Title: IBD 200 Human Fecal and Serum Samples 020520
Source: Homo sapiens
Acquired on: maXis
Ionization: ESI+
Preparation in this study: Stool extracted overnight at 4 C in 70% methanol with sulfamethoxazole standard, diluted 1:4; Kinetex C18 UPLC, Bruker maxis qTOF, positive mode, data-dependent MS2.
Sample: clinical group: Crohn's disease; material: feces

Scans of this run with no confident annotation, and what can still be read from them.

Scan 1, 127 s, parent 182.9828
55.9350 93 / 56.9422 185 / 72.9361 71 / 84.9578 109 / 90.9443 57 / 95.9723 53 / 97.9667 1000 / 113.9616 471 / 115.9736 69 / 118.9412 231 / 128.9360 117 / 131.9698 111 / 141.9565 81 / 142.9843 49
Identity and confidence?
Reads as inorganic or metal-containing ion. Confidence 0.80.

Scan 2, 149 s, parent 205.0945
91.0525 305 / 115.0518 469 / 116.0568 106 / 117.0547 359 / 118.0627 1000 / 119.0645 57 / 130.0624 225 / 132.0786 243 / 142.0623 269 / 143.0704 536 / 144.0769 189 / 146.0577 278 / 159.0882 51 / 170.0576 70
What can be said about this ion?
Tentative composition C11H13N2O2+. This scan alone may not settle the call. Much of the strong signal is not assigned to this ion.

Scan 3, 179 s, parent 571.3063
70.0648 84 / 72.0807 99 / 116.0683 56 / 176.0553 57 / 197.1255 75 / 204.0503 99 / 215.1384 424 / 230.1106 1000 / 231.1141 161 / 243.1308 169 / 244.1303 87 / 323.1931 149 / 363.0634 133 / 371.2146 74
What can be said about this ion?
Composition C25H43N6O9+; not identified further.

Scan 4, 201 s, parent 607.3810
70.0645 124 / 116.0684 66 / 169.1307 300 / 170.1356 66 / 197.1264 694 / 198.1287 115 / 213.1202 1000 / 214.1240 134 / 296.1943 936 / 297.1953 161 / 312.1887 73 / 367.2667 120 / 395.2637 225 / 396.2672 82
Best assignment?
Tentatively CC(C)C(NC(=O)C1CCCN1)C(=O)NC(C(=O)NC(C(=O)N1CCCC1C(=O)N1CCCC1C(=O)O)C(C)C)C(C)C or a related isomer (C30H50N6O7, [M+H]+). Class: Polypeptides. Confidence 0.64.
Assigned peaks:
- 395.2637 C20H35N4O4+
- 367.2667 C14H35N6O5+
- 213.1202 C5H17N4O5+
- 197.1264 C8H15N5O+•
- 70.0645 C4H8N+
Candidates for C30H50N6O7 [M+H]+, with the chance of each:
- CC(C)C(NC(=O)C1CCCN1)C(=O)NC(C(=O)NC(C(=O)N1CCCC1C(=O)N1CCCC1C(=O)O)C(C)C)C(C)C: 0.64
- CC(C)C(N)C(=O)N1CCCC1C(=O)NC(C(=O)NC(C(=O)N1CCCC1C(=O)N1CCCC1C(=O)O)C(C)C)C(C)C (in silico): 0.04
- none of these: 0.32

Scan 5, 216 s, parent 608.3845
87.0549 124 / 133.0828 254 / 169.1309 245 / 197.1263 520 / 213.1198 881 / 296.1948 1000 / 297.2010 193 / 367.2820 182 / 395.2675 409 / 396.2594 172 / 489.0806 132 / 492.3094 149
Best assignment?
Composition C26H58NO14+; not identified further. This scan alone may not settle the call. Much of the strong signal is not assigned to this ion.

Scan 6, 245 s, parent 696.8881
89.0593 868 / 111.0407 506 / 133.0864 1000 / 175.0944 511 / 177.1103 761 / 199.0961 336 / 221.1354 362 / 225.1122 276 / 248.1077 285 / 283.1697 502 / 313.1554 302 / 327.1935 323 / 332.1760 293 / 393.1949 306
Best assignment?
By mass alone: 133.0864 C6H13O3+, 89.0593 C4H9O2+. Often a marker: 133.0864 (polyethylene glycol unit), 89.0593 (polyethylene glycol unit); isomers are possible. No confident formula. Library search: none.

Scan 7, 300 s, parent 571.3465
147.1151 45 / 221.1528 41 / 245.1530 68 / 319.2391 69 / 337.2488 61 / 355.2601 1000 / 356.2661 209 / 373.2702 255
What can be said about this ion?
Tentative composition C30H51O10+. This scan alone may not settle the call. Much of the strong signal is not assigned to this ion.

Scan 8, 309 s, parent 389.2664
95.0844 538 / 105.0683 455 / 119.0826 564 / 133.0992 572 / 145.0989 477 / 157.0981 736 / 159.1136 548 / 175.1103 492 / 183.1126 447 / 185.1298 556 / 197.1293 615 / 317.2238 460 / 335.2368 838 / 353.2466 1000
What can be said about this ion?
Composition C24H37O4+; not identified further. This scan alone may not settle the call. Much of the strong signal is not assigned to this ion.

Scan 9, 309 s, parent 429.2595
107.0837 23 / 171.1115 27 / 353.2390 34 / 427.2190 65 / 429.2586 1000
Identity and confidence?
Tentative composition C24H38NaO5+. This scan alone may not settle the call.

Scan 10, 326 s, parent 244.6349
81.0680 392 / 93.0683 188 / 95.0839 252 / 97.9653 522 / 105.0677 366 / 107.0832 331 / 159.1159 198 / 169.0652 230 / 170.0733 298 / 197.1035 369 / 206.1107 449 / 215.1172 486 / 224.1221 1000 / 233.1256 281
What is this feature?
No confident formula. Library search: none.

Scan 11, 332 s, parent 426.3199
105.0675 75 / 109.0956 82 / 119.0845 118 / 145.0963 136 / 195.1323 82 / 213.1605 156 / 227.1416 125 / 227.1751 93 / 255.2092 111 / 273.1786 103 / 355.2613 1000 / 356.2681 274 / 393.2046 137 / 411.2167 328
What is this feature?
Tentative composition C24H44NO5+. This scan alone may not settle the call.

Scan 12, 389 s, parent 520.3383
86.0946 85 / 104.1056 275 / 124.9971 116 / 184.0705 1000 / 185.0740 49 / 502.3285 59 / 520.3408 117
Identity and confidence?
Tentative composition C26H51NO7P+. This scan alone may not settle the call.

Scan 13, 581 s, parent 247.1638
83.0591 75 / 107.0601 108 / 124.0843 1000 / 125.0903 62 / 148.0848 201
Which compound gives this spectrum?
Tentative composition C12H19N6+. This scan alone may not settle the call. Much of the strong signal is not assigned to this ion.

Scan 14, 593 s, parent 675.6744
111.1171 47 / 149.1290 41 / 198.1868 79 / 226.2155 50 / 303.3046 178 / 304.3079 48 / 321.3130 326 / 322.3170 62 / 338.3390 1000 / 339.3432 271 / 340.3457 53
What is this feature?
Composition C44H87N2O2+; not identified further. This scan alone may not settle the call.

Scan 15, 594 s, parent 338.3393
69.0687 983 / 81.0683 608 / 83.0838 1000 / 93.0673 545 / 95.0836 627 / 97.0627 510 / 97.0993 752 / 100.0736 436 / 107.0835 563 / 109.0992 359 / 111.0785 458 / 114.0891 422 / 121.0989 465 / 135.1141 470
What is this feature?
Composition C22H44NO+; not identified further. This scan alone may not settle the call. Much of the strong signal is not assigned to this ion.

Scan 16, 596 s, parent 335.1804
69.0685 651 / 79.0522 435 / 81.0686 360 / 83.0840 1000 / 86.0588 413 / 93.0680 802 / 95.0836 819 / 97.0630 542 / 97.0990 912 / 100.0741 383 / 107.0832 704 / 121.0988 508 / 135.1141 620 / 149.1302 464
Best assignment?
Tentative composition C14H27N2O7+. This spectrum alone may not be enough to confirm it. Much of the strong signal is not assigned to this ion.

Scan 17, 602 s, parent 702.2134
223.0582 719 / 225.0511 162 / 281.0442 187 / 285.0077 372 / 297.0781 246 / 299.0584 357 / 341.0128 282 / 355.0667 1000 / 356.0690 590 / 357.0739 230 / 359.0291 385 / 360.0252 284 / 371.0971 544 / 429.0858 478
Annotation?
Reads as siloxane background ion. Confidence 0.95.

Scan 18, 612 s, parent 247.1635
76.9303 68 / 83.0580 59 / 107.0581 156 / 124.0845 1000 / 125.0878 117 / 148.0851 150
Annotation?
Tentative composition C12H19N6+. This scan alone may not settle the call. Much of the strong signal is not assigned to this ion.

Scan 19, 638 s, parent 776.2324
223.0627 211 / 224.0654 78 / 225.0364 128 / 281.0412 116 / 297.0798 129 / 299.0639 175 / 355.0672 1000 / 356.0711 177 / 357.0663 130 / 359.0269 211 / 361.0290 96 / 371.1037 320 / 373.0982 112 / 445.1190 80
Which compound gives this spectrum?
Reads as siloxane background ion. Confidence 0.95.

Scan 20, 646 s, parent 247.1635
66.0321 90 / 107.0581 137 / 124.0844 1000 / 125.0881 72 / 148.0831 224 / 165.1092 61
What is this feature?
Tentative composition C12H19N6+. This scan alone may not settle the call. Much of the strong signal is not assigned to this ion.

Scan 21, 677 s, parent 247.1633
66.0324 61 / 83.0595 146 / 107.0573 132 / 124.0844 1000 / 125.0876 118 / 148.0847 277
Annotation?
Tentative composition C12H19N6+. This scan alone may not settle the call. Much of the strong signal is not assigned to this ion.

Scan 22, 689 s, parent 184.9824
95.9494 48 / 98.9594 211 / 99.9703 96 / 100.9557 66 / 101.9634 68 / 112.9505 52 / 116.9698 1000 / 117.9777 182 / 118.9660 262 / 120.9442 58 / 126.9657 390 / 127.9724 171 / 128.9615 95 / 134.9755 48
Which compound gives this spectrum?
Reads as inorganic or metal-containing ion. Confidence 0.80.

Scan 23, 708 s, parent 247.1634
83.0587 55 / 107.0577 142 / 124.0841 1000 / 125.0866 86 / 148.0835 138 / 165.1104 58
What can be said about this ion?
Tentative composition C12H19N6+. This scan alone may not settle the call. Much of the strong signal is not assigned to this ion.

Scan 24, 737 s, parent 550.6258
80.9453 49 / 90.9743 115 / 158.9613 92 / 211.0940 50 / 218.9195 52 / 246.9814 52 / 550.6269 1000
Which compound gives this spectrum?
Reads as inorganic or metal-containing ion. Confidence 0.80.

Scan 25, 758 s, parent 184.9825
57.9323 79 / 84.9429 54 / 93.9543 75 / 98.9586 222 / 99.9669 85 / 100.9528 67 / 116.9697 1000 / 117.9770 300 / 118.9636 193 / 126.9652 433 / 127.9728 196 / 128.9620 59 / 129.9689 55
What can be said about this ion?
Reads as inorganic or metal-containing ion. Confidence 0.80.

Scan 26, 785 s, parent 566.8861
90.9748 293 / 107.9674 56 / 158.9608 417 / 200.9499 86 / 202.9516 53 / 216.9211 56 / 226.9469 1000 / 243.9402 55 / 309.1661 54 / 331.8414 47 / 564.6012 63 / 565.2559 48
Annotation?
Reads as inorganic or metal-containing ion. Confidence 0.80.

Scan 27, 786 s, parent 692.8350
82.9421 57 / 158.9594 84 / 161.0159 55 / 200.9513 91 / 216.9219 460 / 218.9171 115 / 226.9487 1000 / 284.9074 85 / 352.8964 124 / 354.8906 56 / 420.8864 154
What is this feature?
Reads as inorganic or metal-containing ion. Confidence 0.80.

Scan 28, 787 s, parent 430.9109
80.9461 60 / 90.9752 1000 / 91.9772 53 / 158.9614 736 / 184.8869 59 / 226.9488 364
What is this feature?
Probably not a sample metabolite as such: salt cluster ion, C6H6O12Na7+. Confidence 0.84.

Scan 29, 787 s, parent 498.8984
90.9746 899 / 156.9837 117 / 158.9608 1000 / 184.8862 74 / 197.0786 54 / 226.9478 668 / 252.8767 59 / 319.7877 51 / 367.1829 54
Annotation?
Probably not a sample metabolite as such: salt cluster ion, C7H3O10F6Na6+. Confidence 0.96.
